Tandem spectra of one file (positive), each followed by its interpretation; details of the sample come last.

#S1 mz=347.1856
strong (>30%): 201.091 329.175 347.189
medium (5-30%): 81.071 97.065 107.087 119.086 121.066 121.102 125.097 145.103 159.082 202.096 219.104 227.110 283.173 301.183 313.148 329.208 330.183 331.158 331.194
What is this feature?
Neutral losses: H2O to 329.175. Low-mass fragments fit 125.097 C8H13O+, 121.102 C9H13+, 121.066 C8H9O+, 119.086 C9H11+, 107.087 C8H11+, 81.071 C6H9+. Formula: undetermined. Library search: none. Retention time: 203 s.

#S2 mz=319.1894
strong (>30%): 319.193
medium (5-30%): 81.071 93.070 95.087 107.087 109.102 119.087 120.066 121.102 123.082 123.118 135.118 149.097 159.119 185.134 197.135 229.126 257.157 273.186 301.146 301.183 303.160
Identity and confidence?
Low-mass fragments fit 149.097 C10H13O+, 135.118 C10H15+, 123.082 C8H11O+, 121.102 C9H13+, 120.066 C4H10NO3+, 119.087 C9H11+, 109.102 C8H13+, 107.087 C8H11+, 95.087 C7H11+, 93.070 C7H9+, 81.071 C6H9+. Formula: undetermined. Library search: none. Retention time: 203 s.

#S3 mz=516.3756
strong (>30%): 89.060 [C4H9O2+] 133.086 [C6H13O3+]
medium (5-30%): 134.089 191.128 [C9H19O4+]
weak (<5%): 117.092
Identity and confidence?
Ion formula probably C24H54NO10+. Retention time: 204 s.
Chance of each structure for C24H50O10 [M+NH4]+: CC(CO)OCC(C)OCC(C)OCC(C)OCC(C)OCC(C)OCCOCCOCCO (in silico) (15%); none of these (85%)

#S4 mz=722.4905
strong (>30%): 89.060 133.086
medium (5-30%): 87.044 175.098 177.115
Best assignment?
Low-mass fragments fit 89.060 C4H9O2+, 87.044 C4H7O2+. Commonly read as 89.060 (polyethylene glycol unit), though other structures fit. Formula: undetermined. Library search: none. Retention time: 204 s.

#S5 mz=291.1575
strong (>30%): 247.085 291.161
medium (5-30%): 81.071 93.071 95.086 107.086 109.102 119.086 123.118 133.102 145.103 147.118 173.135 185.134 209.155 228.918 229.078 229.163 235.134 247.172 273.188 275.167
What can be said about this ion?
Ion formula probably C17H23O4+. This scan alone may not settle the call. Retention time: 204 s.

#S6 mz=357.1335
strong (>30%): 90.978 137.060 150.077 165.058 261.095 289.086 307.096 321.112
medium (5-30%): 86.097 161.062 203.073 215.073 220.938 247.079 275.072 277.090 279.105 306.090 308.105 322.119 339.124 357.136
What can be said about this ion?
Neutral losses: H2O to 339.124, 2 H2O to 321.112. Low-mass fragments fit 86.097 C5H12N+. Commonly read as 86.097 (leucine or isoleucine immonium), though other structures fit. Formula: undetermined. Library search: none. Retention time: 204 s.

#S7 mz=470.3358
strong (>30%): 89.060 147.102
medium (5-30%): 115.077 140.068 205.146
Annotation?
Low-mass fragments fit 115.077 C6H11O2+, 89.060 C4H9O2+. Commonly read as 89.060 (polyethylene glycol unit), though other structures fit. Formula: undetermined. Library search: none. Retention time: 205 s.

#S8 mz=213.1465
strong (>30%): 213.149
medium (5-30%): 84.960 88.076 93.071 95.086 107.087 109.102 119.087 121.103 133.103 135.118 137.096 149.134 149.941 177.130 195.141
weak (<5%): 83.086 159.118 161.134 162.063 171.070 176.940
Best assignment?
Ion formula probably C12H21O3+. Retention time: 205 s.

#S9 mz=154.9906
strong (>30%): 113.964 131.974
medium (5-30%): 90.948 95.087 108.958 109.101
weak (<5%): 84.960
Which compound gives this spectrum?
Likely iron adduct ion: FeC4H7N2O+. Retention time: 205 s.

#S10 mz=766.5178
strong (>30%): 89.060 [C4H9O2+] 133.086 [C6H13O3+]
medium (5-30%): 87.045 [C4H7O2+] 131.071 [C6H11O3+] 169.109 177.114 426.138
Identity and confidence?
Ion C35H76NO16+, likely [M+NH4]+ of C35H72O16; structure open. Retention time: 206 s.

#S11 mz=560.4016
strong (>30%): 89.060 [C4H9O2+] 177.112 [C8H17O4+]
medium (5-30%): 87.044 [C4H7O2+] 131.071 [C6H11O3+] 133.086 [C6H13O3+] 235.154 [C11H23O5+]
weak (<5%): 90.064 178.116
Which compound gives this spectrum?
Ion C26H58NO11+, likely [M+NH4]+ of C26H54O11; structure open. Likely class: Organooxygen compounds. Retention time: 207 s.
Chance of each structure for C26H54O11 [M+NH4]+: CC(CO)OCC(C)OCC(C)OCC(C)OCC(C)OCC(C)OCCOCCOCCOCCO (in silico) (12%); CC(O)COC(C)COC(C)COC(C)COC(C)COC(C)COCCOCCOCCOCCO (in silico) (4%); none of these (84%)

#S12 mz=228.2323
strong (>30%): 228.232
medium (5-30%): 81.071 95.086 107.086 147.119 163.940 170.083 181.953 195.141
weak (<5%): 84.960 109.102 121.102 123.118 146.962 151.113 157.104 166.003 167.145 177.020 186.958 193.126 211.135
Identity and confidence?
Ion formula probably C14H30NO+. Retention time: 207 s.

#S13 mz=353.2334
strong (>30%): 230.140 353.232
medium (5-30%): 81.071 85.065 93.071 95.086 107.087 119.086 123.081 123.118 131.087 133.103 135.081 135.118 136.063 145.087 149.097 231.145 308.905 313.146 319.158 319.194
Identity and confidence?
Ion formula probably C20H33O5+. Retention time: 208 s.

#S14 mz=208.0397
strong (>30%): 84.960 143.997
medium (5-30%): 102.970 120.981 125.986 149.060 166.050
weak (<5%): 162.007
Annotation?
Likely calcium adduct ion: CaC7H10N3O2+. Retention time: 208 s.

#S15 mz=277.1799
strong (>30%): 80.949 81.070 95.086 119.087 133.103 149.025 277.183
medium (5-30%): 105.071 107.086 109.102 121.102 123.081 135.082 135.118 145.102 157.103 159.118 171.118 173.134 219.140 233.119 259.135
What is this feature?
Low-mass fragments fit 171.118 C13H15+, 159.118 C12H15+, 145.102 C11H13+, 135.118 C10H15+, 123.081 C8H11O+, 121.102 C9H13+, 119.087 C9H11+, 109.102 C8H13+, 107.086 C8H11+, 105.071 C8H9+, 95.086 C7H11+, 81.070 C6H9+. Formula: undetermined. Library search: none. Retention time: 208 s.

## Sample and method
Sample origin: Zea mays with Bacillus subtilis
Acquired on: Q-Exactive
Preparation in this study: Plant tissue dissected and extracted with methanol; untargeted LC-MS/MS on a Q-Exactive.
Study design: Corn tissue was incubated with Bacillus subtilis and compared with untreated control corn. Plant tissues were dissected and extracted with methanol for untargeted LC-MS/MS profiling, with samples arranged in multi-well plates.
Treatment: Bacillus subtilis inoculation
Material: corn plant tissue
Extract: methanol
Data set: Corn-Bacillus Interaction V
Keywords: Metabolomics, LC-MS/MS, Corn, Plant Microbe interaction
